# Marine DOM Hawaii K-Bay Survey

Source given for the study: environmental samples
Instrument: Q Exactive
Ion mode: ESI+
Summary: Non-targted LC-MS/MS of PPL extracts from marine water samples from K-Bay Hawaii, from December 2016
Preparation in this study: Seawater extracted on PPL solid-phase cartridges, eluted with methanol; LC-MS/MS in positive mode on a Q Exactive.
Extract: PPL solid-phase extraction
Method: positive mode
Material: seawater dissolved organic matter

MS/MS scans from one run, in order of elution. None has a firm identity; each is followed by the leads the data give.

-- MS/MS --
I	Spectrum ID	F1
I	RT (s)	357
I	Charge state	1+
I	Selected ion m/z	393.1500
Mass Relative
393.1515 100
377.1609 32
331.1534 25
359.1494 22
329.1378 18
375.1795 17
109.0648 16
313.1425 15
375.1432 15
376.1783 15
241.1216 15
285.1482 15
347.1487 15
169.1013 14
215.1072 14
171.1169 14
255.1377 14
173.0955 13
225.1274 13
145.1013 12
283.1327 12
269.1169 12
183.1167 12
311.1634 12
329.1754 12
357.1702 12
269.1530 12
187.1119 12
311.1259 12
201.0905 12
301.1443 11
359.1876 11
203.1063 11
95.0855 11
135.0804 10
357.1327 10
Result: Likely metal adduct ion. (p = 0.66)

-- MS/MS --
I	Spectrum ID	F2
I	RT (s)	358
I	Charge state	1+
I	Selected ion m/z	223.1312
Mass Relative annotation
223.1312 100 C13H19O3+ precursor
149.0234 21
165.0549 17 C9H9O3+ (loss of C4H10)
93.0700 15 C7H9+
205.0070 14
205.1220 12 C13H17O2+ (loss of H2O)
176.9805 11
105.0334 10 C7H5O+
199.9966 9
121.0647 9 C8H9O+
163.1122 8 C11H15O+ (loss of C2H4O2)
121.1012 7 C9H13+
163.0750 7 C10H11O2+ (loss of C3H8O)
177.1272 6 C12H17O+ (loss of CH2O2)
135.0804 6 C9H11O+ (loss of C4H8O2)
107.0855 6 C8H11+
113.9639 5
95.0855 5 C7H11+
119.0858 5 C9H11+
165.0909 5 C10H13O2+ (loss of C3H6O)
155.9747 5
200.9720 5
177.9564 5
79.0546 4 C6H7+
145.1013 4 C11H13+ (loss of C2H6O3)
95.0492 4 C6H7O+
91.0542 4 C7H7+
177.0548 4
135.1172 3 C10H15+ (loss of C3H4O3)
149.0963 2 C10H13O+ (loss of C3H6O2)
159.1170 2 C12H15+ (loss of CH2O2 + H2O)
181.1225 2 C11H17O2+ (loss of C2H2O)
123.0806 2 C8H11O+
167.0705 2 C9H11O3+ (loss of C4H8)
105.0702 2 C8H9+
192.1021 2
Result: Likely formula C13H18O3 ([M+H]+, ion C13H19O3+). (p = 0.74)

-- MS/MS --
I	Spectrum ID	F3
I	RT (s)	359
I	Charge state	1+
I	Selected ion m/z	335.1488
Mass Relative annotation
335.1472 100 C18H23O6+ precursor
303.1328 40
271.1077 34
317.1380 27 C18H21O5+ (loss of H2O)
271.1306 26
289.1428 26 C17H21O4+ (loss of CH2O2)
229.1230 19 C15H17O2+
243.1369 19 C16H19O2+ (loss of C2H4O4)
317.1750 18
257.1173 15 C16H17O3+ (loss of C2H6O3)
319.1534 14
273.1483 14 C17H21O3+ (loss of CH2O3)
121.1011 14 C9H13+
175.1117 13 C12H15O+
318.1722 13
318.1367 12
171.1176 12 C13H15+
159.1168 12 C12H15+
125.0598 12 C7H9O2+
197.1325 12 C15H17+
157.1013 12 C12H13+
173.0964 11 C12H13O+
133.1011 11 C10H13+
151.0755 11 C9H11O2+
201.0913 11 C13H13O2+
271.1688 11
299.1642 10
225.1281 10 C16H17O+
299.1275 10 C18H19O4+ (loss of 2 H2O)
145.1012 10 C11H13+
275.1268 10 C16H19O4+ (loss of C2H4O2)
227.1433 10 C16H19O+
111.0441 10 C6H7O2+
257.1536 10 C17H21O2+ (loss of CH2O4)
163.0754 10 C10H11O2+
183.1164 10 C14H15+
Result: Likely formula C18H22O6 ([M+H]+, ion C18H23O6+). (p = 0.71)

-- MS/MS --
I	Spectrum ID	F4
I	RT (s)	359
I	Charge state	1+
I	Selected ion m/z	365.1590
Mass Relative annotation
343.1123 100
365.1576 70 C19H25O7+ precursor
349.1647 29
347.1488 22 C19H23O6+ (loss of H2O)
331.1543 20
303.1583 19 C18H23O4+ (loss of CH2O3)
299.1214 19
319.1543 18 C18H23O5+ (loss of CH2O2)
329.1371 17 C19H21O5+ (loss of 2 H2O)
285.1482 17 C18H21O3+ (loss of CH4O4)
301.1431 17 C18H21O4+ (loss of CH2O2 + H2O)
119.0858 15 C9H11+
259.1312 15
257.1534 14 C17H21O2+
105.0700 13 C8H9+
255.1377 13 C17H19O2+
213.1275 13 C15H17O+
171.1165 12 C13H15+
157.1010 12 C12H13+
201.1277 12 C14H17O+
348.1819 12
241.1217 12 C16H17O2+
159.1168 12 C12H15+
83.0493 11 C5H7O+
229.1227 11 C15H17O2+
329.1749 11
203.1064 10 C13H15O2+
183.1158 10 C14H15+
287.1628 10 C18H23O3+ (loss of CH2O4)
145.1011 10 C11H13+
187.1120 10 C13H15O+
243.1381 10 C16H19O2+
173.0961 10 C12H13O+
231.1384 10 C15H19O2+
245.1176 10 C15H17O3+
320.1532 10
Result: Best ion formula, uncertain: C19H25O7+. (p = 0.72)

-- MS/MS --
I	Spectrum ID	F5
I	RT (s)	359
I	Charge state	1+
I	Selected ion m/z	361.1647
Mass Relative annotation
361.1635 100 C20H25O6+ precursor
343.1545 15 C20H23O5+ (loss of H2O)
315.1589 14 C19H23O4+ (loss of CH2O2)
344.1524 10
297.1478 10 C19H21O3+ (loss of CH2O2 + H2O)
325.1435 10 C20H21O4+ (loss of 2 H2O)
171.1166 9 C13H15+
157.1017 9 C12H13+
241.1226 9 C16H17O2+
269.1527 9 C18H21O2+ (loss of C2H4O4)
321.1311 9
223.1129 8 C16H15O+
343.1177 8
211.1122 5 C15H15O+
105.0699 5 C8H9+
173.0960 5 C12H13O+
93.0699 5 C7H9+
255.1377 5 C17H19O2+
95.0492 5 C6H7O+
151.0750 5 C9H11O2+
201.0906 5 C13H13O2+
143.0859 5 C11H11+
159.1167 5 C12H15+
209.1327 4 C16H17+
197.0965 4 C14H13O+
316.1588 4
199.1124 4 C14H15O+
147.0806 4 C10H11O+
163.0751 4 C10H11O2+
269.1191 4 C17H17O3+ (loss of C3H8O3)
315.1237 4 C18H19O5+ (loss of C2H6O)
159.0804 4 C11H11O+
173.1325 4 C13H17+
301.1436 4 C18H21O4+ (loss of C2H4O2)
211.1490 4 C16H19+
227.1072 4 C15H15O2+
Result: [M+H]+ of C20H24O6; probably Triptolide, CC(C)C12OC1C1OC13C1(C)CCC4=C(COC4=O)C1CC1OC13C2O or a near isomer. (p = 0.80).
Chance of each structure for C20H24O6 [M+H]+: 38% Triptolide, CC(C)C12OC1C1OC13C1(C)CCC4=C(COC4=O)C1CC1OC13C2O | 62% not listed

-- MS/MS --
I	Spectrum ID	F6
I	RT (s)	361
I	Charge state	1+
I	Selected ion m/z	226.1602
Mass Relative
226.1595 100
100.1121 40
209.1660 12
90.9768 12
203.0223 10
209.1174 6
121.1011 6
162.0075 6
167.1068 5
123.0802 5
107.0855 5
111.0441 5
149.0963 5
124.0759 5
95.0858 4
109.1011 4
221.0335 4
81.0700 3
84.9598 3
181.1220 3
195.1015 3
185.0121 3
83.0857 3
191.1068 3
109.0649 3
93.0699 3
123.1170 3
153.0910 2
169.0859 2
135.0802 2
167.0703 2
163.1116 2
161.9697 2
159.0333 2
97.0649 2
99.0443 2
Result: By mass alone: 121.1011 C9H13+, 107.0855 C8H11+, 95.0858 C7H11+, 93.0699 C7H9+, 81.0700 C6H9+. No confident formula. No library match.

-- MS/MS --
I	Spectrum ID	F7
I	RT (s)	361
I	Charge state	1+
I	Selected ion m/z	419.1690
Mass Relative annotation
419.1677 100 C22H27O8+ precursor
401.1586 13 C22H25O7+ (loss of H2O)
357.1709 10 C21H25O5+ (loss of CH2O3)
358.0056 10
355.1551 10 C21H23O5+ (loss of CH2O2 + H2O)
295.1326 10 C19H19O3+
135.0804 6 C9H11O+
356.1551 6
173.0963 6 C12H13O+
327.1585 6 C20H23O4+ (loss of C2H4O4)
95.0493 6 C6H7O+
151.0753 6 C9H11O2+
373.1629 5 C21H25O6+ (loss of CH2O2)
93.0699 5 C7H9+
223.1120 5 C16H15O+
403.1762 5
111.0438 5 C6H7O2+
383.1471 5 C22H23O6+ (loss of 2 H2O)
199.1119 5 C14H15O+
337.1435 5 C21H21O4+ (loss of CH6O4)
225.1277 5 C16H17O+
181.1015 5 C14H13+
309.1485 5 C20H21O3+
339.1567 5
123.0805 5 C8H11O+
107.0857 5 C8H11+
255.1395 5 C17H19O2+
159.0805 5 C11H11O+
191.1058 4 C12H15O2+
119.0853 4 C9H11+
217.0865 4 C13H13O3+
105.0697 4 C8H9+
157.1011 4 C12H13+
171.1168 4 C13H15+
387.1418 4 C21H23O7+ (loss of CH4O)
402.1961 4
Result: Best ion formula, uncertain: C22H27O8+. This scan alone may not settle the call. (p = 0.75)

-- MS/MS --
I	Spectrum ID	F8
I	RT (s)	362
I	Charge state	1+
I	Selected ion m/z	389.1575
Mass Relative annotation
389.1578 100 C21H25O7+ precursor
372.1828 10
371.1481 9 C21H23O6+ (loss of H2O)
343.1552 5 C20H23O5+ (loss of CH2O2)
121.0647 5 C8H9O+
131.0853 5 C10H11+
297.1478 5 C19H21O3+ (loss of C2H4O4)
227.1068 5 C15H15O2+
145.1010 4 C11H13+
95.0857 4 C7H11+
349.1239 4
123.0805 4 C8H11O+
133.1011 4 C10H13+
147.0809 4 C10H11O+
231.1023 4 C14H15O3+
187.1117 4 C13H15O+
349.1632 4
225.1285 4 C16H17O+
119.0855 4 C9H11+
107.0857 4 C8H11+
157.1011 3 C12H13+
372.1429 3
327.1566 3
344.1515 3
87.0442 3 C4H7O2+
371.1874 3
173.0962 3 C12H13O+
121.1013 3 C9H13+
111.0441 3 C6H7O2+
373.1642 3
223.1123 3 C16H15O+
165.0911 3 C10H13O2+
197.1322 3 C15H17+
109.0643 3 C7H9O+
211.1129 3 C15H15O+
217.0868 3 C13H13O3+
Result: Best ion formula, uncertain: C21H25O7+. This scan alone may not settle the call. (p = 0.78)

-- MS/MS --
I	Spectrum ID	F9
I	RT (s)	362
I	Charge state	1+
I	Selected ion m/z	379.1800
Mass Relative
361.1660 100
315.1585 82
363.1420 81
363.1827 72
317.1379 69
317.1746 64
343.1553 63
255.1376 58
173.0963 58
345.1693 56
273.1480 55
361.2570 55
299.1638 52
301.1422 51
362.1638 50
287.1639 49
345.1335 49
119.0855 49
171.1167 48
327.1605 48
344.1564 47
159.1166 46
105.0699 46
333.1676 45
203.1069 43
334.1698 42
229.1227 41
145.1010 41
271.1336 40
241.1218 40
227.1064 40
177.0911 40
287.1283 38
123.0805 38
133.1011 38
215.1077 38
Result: Reads as calcium adduct ion (CaC16H34NO4Cl+). (p = 0.66)

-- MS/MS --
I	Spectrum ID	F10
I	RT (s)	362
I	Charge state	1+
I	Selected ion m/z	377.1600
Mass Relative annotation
377.1581 100 C20H25O7+ precursor
360.2533 56
361.1644 29
343.1526 19
359.1501 17 C20H23O6+ (loss of H2O)
313.1434 16 C19H21O4+ (loss of CH2O2 + H2O)
315.1591 16 C19H23O4+ (loss of CH2O3)
183.1169 14 C14H15+
331.1548 13 C19H23O5+ (loss of CH2O2)
360.1475 12
243.1392 12 C16H19O2+
119.0856 12 C9H11+
83.0493 12 C5H7O+
121.1012 11 C9H13+
169.1009 11 C13H13+
173.0966 11 C12H13O+
227.1442 11 C16H19O+
157.1012 10 C12H13+
171.1173 10 C13H15+
299.1287 10 C18H19O4+ (loss of C2H6O3)
229.1228 10 C15H17O2+
199.1120 9 C14H15O+
267.1391 9 C18H19O2+
341.1372 9 C20H21O5+ (loss of 2 H2O)
161.0970 9 C11H13O+
341.1729 6
135.0804 6 C9H11O+
241.1227 6 C16H17O2+
255.1382 6 C17H19O2+
297.1494 6 C19H21O3+ (loss of CH4O4)
111.0442 6 C6H7O2+
175.1119 6 C12H15O+
360.1864 6
289.1411 6
95.0858 6 C7H11+
331.1902 6
Result: Likely formula C20H24O7 ([M+H]+, ion C20H25O7+). (p = 0.84).
Chance of each structure for C20H24O7 [M+H]+: 28% Ailanthone, C=C1C(O)C2(O)OCC34C(CC5C(C)=CC(=O)C(O)C5(C)C23)OC(=O)CC14 | 6% Shinjudilactone, CC1=CC(=O)C(O)C2(C)C1CC1OC(=O)CC3C(C)C4(O)C(=O)OCC13C42 | 66% not listed

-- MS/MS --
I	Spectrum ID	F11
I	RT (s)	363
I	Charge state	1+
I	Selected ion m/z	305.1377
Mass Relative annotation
305.1367 100 C17H21O5+ precursor
197.0118 42
261.1230 38
257.0591 25
75.0443 22 C3H7O2+
259.1332 20 C16H19O3+ (loss of CH2O2)
287.1285 18 C17H19O4+ (loss of H2O)
171.1169 17 C13H15+
287.1636 17
241.1221 17 C16H17O2+ (loss of CH2O2 + H2O)
119.0854 16 C9H11+
145.1010 14 C11H13+
157.1014 14 C12H13+
215.0228 14
173.0960 13 C12H13O+
259.1697 13
109.0646 13 C7H9O+
288.1264 13
189.0907 12 C12H13O2+
107.0854 8 C8H11+
199.1119 8 C14H15O+
213.1275 8 C15H17O+ (loss of C2H4O4)
185.1325 8 C14H17+
201.1268 8 C14H17O+
217.1228 8 C14H17O2+ (loss of C3H4O3)
105.0699 8 C8H9+
283.0487 7
265.0384 7
159.1169 7 C12H15+
91.0545 7 C7H7+
269.1542 7
288.1632 7
95.0854 7 C7H11+
131.0857 7 C10H11+
245.1167 7 C15H17O3+ (loss of C2H4O2)
241.1595 7
Result: Best ion formula, uncertain: C17H21O5+. (p = 0.72)

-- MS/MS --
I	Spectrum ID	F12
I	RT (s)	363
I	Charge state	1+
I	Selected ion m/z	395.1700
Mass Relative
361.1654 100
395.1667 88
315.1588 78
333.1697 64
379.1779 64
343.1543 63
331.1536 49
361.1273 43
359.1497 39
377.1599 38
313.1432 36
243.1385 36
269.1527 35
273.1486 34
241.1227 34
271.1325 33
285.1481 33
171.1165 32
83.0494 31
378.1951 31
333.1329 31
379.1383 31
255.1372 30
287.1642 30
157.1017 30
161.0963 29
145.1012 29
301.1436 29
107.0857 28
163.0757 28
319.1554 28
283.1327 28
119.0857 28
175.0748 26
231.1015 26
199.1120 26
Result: Precursor loses H2O to 377.1599, 2 H2O to 359.1497, CH2O2 + H2O to 331.1536. Ranked ion formulas (unconfirmed): C20H27O8+ (96% of fragment height). If right, neutral C20H26O8, [M+H]+. If C20H27O8+: peaks explained: 379.1383 C19H23O8+, 377.1599 C20H25O7+, 361.1273 C19H21O7+, 359.1497 C20H23O6+, 333.1697 C19H25O5+, 333.1329 C18H21O6+, 331.1536 C19H23O5+, 319.1554 C18H23O5+, 315.1588 C19H23O4+, 313.1432 C19H21O4+, 301.1436 C18H21O4+, 287.1642 C18H23O3+, 285.1481 C18H21O3+, 283.1327 C18H19O3+, 273.1486 C17H21O3+, 271.1325 C17H19O3+, 269.1527 C18H21O2+, 255.1372 C17H19O2+, 243.1385 C16H19O2+, 241.1227 C16H17O2+, 231.1015 C14H15O3+, 199.1120 C14H15O+, 175.0748 C11H11O2+, 171.1165 C13H15+, 163.0757 C10H11O2+, 161.0963 C11H13O+, 157.1017 C12H13+, 145.1012 C11H13+, 119.0857 C9H11+, 107.0857 C8H11+, 83.0494 C5H7O+. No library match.

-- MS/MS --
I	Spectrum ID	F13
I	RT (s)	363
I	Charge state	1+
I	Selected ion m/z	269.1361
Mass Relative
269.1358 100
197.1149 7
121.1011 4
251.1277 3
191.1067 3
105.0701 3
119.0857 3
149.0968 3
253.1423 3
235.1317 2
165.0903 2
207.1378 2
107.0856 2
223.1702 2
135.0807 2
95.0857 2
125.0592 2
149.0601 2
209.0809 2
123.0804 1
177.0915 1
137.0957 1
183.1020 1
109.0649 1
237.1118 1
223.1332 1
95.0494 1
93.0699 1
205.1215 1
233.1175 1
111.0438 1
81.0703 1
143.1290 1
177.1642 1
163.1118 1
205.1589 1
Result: Precursor loses CH2O2 + H2O to 205.1215. By mass alone: 119.0857 C9H11+, 107.0856 C8H11+, 105.0701 C8H9+, 95.0857 C7H11+, 93.0699 C7H9+, 81.0703 C6H9+. No confident formula. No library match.

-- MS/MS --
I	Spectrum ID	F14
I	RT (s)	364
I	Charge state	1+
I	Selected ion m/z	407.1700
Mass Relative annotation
407.1688 100 C21H27O8+ precursor
390.2192 37
343.1542 24 C20H23O5+ (loss of CH2O2 + H2O)
373.1670 21
389.1573 21 C21H25O7+ (loss of H2O)
391.1765 18
283.1331 17 C18H19O3+
327.1582 16 C20H23O4+ (loss of CH4O4)
345.1701 14 C20H25O5+ (loss of CH2O3)
255.1377 14 C17H19O2+
371.1476 13 C21H23O6+ (loss of 2 H2O)
371.1859 13
329.1364 12 C19H21O5+ (loss of C2H6O3)
171.1171 12 C13H15+
299.1628 12 C19H23O3+
297.1478 12 C19H21O3+
135.0807 11 C9H11O+
145.1013 11 C11H13+
373.1266 11 C20H21O7+ (loss of CH6O)
211.1117 10 C15H15O+
325.1804 10
243.1008 10 C15H15O3+
257.1170 10 C16H17O3+
361.1638 10 C20H25O6+ (loss of CH2O2)
93.0699 10 C7H9+
327.1214 10 C19H19O5+ (loss of C2H8O3)
107.0856 9 C8H11+
391.1334 9
95.0491 7 C6H7O+
123.0807 7 C8H11O+
109.0653 7 C7H9O+
169.1016 6 C13H13+
105.0698 6 C8H9+
215.1068 6 C14H15O2+
133.1009 6 C10H13+
161.0964 6 C11H13O+
Result: Best ion formula, uncertain: C21H27O8+. (p = 0.88)

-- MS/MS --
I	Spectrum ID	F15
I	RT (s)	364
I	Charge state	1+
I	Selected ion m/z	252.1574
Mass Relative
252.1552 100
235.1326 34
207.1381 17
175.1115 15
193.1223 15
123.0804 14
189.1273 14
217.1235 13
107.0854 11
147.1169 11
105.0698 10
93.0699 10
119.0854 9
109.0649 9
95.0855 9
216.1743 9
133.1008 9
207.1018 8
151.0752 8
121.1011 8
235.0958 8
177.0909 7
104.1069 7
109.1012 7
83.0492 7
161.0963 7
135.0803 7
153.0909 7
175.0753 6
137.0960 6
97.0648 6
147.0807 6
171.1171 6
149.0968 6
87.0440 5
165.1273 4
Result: Ranked ion formulas (unconfirmed): C14H22NO3+ (92% of fragment height). If C14H22NO3+: fragments: 235.1326 C14H19O3+, 217.1235 C14H17O2+, 207.1381 C13H19O2+, 207.1018 C12H15O3+, 193.1223 C12H17O2+, 189.1273 C13H17O+, 177.0909 C11H13O2+, 175.1115 C12H15O+, 175.0753 C11H11O2+, 171.1171 C13H15+, 165.1273 C11H17O+, 161.0963 C11H13O+, 153.0909 C9H13O2+, 151.0752 C9H11O2+, 149.0968 C10H13O+, 147.1169 C11H15+, 147.0807 C10H11O+, 137.0960 C9H13O+, 135.0803 C9H11O+, 133.1008 C10H13+, 123.0804 C8H11O+, 121.1011 C9H13+, 119.0854 C9H11+, 109.1012 C8H13+, 109.0649 C7H9O+, 107.0854 C8H11+, 105.0698 C8H9+, 104.1069 C5H14NO+, 97.0648 C6H9O+, 95.0855 C7H11+, 93.0699 C7H9+, 87.0440 C4H7O2+, 83.0492 C5H7O+. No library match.

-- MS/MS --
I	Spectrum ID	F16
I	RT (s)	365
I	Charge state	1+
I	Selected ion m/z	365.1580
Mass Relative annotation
365.1577 100 C19H25O7+ precursor
343.1122 78
349.1650 39
331.1541 31
303.1583 31 C18H23O4+ (loss of CH2O3)
301.1434 26 C18H21O4+ (loss of CH2O2 + H2O)
347.1482 24 C19H23O6+ (loss of H2O)
299.1222 21
257.1533 19 C17H21O2+
171.1168 18 C13H15+
319.1530 18 C18H23O5+ (loss of CH2O2)
241.1225 17 C16H17O2+
348.1491 17
213.1274 16 C15H17O+
119.0857 16 C9H11+
83.0493 16 C5H7O+
329.1377 15 C19H21O5+ (loss of 2 H2O)
285.1478 15 C18H21O3+ (loss of CH4O4)
131.0854 15 C10H11+
185.1321 15 C14H17+
109.0647 15 C7H9O+
105.0699 15 C8H9+
243.1382 15 C16H19O2+
273.1484 14 C17H21O3+ (loss of C2H4O4)
157.1015 14 C12H13+
81.0701 14 C6H9+
199.1116 14 C14H15O+
143.0858 14 C11H11+
161.0962 14 C11H13O+
255.1384 14 C17H19O2+
347.1871 13
287.1278 13 C17H19O4+ (loss of C2H6O3)
107.0856 13 C8H11+
183.1170 13 C14H15+
145.1015 13 C11H13+
203.1065 13 C13H15O2+
Result: Likely formula C19H24O7 ([M+H]+, ion C19H25O7+). (p = 0.72)
